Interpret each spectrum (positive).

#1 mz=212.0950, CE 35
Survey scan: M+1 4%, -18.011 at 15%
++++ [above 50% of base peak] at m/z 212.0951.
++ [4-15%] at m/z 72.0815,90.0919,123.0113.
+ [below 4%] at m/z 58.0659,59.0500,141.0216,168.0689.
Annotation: The ion is C7H18NO4S+. Class: Organic sulfonic acids and derivatives. RT = 12.1 min.
Structure candidates for C7H17NO4S [M+H]+, most likely first: C[N+](C)(CCO)CCCS(=O)(=O)[O-] (0.30) | not listed (0.70)
Assigned peaks: 212.0951 precursor | 168.0689 C5H14NO3S+ loss of C2H4O | 141.0216 C3H9O4S+ loss of C4H9N | 123.0113 C3H7O3S+ loss of C4H11NO | 90.0919 C4H12NO+ loss of C3H6O3S | 72.0815 C4H10N+ loss of C3H8O4S | 59.0500 C3H7O+ loss of C4H11NO3S | 58.0659 C3H8N+ loss of C4H10O4S

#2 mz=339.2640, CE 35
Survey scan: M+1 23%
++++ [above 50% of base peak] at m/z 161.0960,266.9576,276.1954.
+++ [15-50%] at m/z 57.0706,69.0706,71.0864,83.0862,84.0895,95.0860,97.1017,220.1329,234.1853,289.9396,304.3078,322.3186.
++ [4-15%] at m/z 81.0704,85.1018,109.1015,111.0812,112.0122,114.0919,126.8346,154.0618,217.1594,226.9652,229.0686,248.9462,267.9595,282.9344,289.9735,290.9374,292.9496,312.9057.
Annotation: Tentative composition C19H35N2O3+. RT = 12.4 min

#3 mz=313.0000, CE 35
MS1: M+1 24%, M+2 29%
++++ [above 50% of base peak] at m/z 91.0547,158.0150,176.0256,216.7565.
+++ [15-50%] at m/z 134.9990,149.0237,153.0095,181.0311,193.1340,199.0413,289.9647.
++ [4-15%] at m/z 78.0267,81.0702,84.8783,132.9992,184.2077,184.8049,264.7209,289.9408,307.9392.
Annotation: Low-mass fragments fit 91.0547 C7H7+, 81.0702 C6H9+. RT = 12.4 min

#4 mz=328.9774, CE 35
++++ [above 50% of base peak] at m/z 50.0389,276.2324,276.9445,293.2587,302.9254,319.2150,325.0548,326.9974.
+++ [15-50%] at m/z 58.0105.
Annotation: Reads as inorganic or metal-containing ion. This scan alone may not settle the call. RT = 12.1 min

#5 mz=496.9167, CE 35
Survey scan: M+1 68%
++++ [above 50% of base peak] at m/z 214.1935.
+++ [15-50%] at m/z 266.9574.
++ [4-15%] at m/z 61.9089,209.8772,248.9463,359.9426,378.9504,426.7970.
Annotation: Reads as inorganic or metal-containing ion. This scan alone may not settle the call. RT = 12.3 min

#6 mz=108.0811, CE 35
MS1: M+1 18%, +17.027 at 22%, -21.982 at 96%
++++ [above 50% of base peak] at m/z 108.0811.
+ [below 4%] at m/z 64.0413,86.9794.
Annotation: The ion is C7H10N+. This scan alone may not settle the call. RT = 12.2 min

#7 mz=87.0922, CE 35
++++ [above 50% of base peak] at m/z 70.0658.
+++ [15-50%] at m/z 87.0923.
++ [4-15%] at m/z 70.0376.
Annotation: Likely formula C4H10N2 ([M+H]+, ion C4H11N2+). The spectrum may be mixed. RT = 12.1 min.
Assigned peaks: 87.0923 precursor | 70.0658 C4H8N+ loss of NH3

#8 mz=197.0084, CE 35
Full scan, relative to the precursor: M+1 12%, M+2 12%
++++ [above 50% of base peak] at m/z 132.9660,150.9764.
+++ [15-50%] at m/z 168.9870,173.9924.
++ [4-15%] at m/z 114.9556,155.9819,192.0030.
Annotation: Reads as inorganic or metal-containing ion. RT = 12.4 min

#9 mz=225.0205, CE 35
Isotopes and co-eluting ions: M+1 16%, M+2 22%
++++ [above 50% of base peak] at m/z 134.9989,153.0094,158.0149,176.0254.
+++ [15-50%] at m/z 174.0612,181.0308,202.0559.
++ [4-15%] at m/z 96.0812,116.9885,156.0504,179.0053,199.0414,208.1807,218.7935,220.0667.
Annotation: Precursor loses CO2 to 181.0308. RT = 12.3 min

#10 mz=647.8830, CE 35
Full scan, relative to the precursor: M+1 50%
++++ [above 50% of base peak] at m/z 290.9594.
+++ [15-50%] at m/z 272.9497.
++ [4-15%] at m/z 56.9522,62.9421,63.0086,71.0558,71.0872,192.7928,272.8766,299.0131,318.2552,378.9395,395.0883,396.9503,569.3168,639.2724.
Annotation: Reads as inorganic or metal-containing ion. RT = 12.3 min

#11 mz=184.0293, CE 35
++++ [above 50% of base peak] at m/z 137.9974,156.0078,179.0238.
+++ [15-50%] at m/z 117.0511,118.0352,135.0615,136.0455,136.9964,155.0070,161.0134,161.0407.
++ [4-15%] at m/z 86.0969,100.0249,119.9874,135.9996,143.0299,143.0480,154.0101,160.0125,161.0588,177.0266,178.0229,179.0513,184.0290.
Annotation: Reads as iron adduct ion (FeC6H12N2O+). The spectrum may be mixed. RT = 12.1 min

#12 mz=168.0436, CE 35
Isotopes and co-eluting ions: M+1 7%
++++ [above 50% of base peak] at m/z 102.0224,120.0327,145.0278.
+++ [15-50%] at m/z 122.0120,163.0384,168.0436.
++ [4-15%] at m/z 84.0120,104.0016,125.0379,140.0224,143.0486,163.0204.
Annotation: The ion is C3H10N3O3S+. This scan alone may not settle the call. Some main peaks are unassigned, so the spectrum may be mixed. RT = 12.1 min

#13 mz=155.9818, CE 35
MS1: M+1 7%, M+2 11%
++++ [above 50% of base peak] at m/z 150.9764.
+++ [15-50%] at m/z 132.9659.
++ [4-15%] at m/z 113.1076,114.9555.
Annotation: Reads as inorganic or metal-containing ion. RT = 12.3 min

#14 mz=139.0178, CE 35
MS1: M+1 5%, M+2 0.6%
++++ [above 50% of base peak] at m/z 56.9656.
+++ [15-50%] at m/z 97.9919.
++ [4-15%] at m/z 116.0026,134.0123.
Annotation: Reads as calcium adduct ion (CaC4H7N2O+). This scan alone may not settle the call. RT = 12.4 min

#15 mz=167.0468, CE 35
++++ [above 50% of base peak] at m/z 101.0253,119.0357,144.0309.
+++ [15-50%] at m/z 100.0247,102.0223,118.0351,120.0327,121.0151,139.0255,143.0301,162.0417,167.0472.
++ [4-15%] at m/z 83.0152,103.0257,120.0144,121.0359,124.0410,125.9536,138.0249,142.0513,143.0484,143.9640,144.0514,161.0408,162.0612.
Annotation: Unassigned. The spectrum may be mixed. RT = 12.2 min

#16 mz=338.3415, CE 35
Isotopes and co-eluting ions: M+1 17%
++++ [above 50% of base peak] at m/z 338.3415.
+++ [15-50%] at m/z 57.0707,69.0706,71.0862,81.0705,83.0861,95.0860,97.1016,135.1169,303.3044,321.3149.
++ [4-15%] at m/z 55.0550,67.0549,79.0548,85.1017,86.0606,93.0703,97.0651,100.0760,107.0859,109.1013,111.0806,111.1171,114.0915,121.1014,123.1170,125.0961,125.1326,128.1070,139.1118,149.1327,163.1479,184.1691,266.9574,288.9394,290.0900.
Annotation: Likely formula C22H43NO ([M+H]+, ion C22H44NO+). RT = 12.1 min.
Assigned peaks: 338.3415 precursor | 303.3044 C22H39+ loss of H2O + NH3 | 184.1691 C11H22NO+ loss of C11H22 | 163.1479 C12H19+ loss of C10H25NO | 149.1327 C11H17+ loss of C11H27NO | 139.1118 C9H15O+ loss of C13H29N | 135.1169 C10H15+ | 128.1070 C7H14NO+ | 125.1326 C9H17+ | 125.0961 C8H13O+ | 123.1170 C9H15+ | 121.1014 C9H13+ | 114.0915 C6H12NO+ | 111.1171 C8H15+ | 111.0806 C7H11O+ | 109.1013 C8H13+ | 107.0859 C8H11+ | 100.0760 C5H10NO+ | 97.1016 C7H13+ | 97.0651 C6H9O+ | 95.0860 C7H11+ | 93.0703 C7H9+ | 86.0606 C4H8NO+ | 85.1017 C6H13+ | 83.0861 C6H11+ | 81.0705 C6H9+ | 79.0548 C6H7+ | 71.0862 C5H11+ | 69.0706 C5H9+ | 67.0549 C5H7+ | 57.0707 C4H9+ | 55.0550 C4H7+

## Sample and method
Mass spectrometer: Q Exactive
Method: HILIC positive mode DDA
Material: standard mix of compounds in water
Run type: standard
Sample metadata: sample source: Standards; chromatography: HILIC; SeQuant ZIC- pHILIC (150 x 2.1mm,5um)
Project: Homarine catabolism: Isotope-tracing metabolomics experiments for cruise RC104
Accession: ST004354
